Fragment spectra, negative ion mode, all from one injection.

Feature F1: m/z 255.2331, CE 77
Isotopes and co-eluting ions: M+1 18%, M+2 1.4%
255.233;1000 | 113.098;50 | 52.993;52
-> Tentative composition C16H31O2-. This scan alone may not settle the call. Eluted at 9.8 min.

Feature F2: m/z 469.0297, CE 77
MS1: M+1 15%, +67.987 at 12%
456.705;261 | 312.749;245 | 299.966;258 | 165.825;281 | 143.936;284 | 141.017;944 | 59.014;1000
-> Reads as salt cluster ion (C12H18O12Na5-). Eluted at 9.8 min.

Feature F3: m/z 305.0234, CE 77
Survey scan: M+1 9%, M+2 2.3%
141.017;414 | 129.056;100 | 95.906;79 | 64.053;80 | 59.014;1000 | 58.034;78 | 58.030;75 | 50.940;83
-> Reads as salt cluster ion (C8H12O8Na3-). Eluted at 9.8 min.

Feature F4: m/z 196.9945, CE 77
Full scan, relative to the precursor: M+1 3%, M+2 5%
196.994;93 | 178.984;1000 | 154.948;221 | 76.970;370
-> Likely inorganic or metal-containing ion. This scan alone may not settle the call. Eluted at 9.8 min.

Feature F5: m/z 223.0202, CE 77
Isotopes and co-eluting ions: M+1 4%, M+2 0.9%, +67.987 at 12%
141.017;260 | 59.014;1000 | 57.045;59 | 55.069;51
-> Reads as salt cluster ion (C6H9O6Na2-). This scan alone may not settle the call. Eluted at 9.8 min.

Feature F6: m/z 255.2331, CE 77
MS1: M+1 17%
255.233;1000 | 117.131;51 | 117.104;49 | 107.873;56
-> Composition C16H31O2-; not identified further. Eluted at 9.8 min.

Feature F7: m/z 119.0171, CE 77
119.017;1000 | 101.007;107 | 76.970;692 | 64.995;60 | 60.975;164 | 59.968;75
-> Tentative composition C4H7O2S-. The spectrum may be mixed. Eluted at 9.8 min.

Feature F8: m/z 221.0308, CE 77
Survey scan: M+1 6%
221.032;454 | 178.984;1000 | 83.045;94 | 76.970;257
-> Likely inorganic or metal-containing ion. This scan alone may not settle the call. Eluted at 9.8 min.

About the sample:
Sample origin: Escherichia coli
MS platform: Thermo Orbitrap Exploris 240
This injection: dose: 4x MIC; strain: clinical isolate; time: 2 h; material: bacterial cell pellet
Title: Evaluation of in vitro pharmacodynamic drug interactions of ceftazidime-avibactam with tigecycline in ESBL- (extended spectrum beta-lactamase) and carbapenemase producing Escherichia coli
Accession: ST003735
